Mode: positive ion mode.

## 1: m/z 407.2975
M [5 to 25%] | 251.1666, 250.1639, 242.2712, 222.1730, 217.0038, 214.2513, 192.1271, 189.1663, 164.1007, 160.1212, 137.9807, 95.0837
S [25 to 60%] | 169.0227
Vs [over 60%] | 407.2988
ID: Small ions: 169.0227 C6H5N2O4+. No formula scored well. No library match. Eluted at 751 s.

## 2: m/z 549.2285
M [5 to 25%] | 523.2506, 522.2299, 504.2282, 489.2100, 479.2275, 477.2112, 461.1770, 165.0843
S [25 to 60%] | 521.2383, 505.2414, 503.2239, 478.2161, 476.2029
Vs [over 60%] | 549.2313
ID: Losses from the precursor: CO to 521.2383, CO2 to 505.2414, CH2O2 to 503.2239, C2H4O2 to 489.2100. No formula scored well. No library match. Eluted at 752 s.

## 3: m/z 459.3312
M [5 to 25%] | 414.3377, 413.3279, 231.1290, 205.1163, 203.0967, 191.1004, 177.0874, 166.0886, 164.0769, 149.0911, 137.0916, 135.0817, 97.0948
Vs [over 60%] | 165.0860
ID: Losses from the precursor: CH2O2 to 413.3279. No formula scored well. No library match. Eluted at 765 s.

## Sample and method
Source: Homo sapiens
Instrument: maXis
Study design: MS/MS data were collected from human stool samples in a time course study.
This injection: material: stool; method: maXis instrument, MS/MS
Study: Human Stool Study from Human Stool
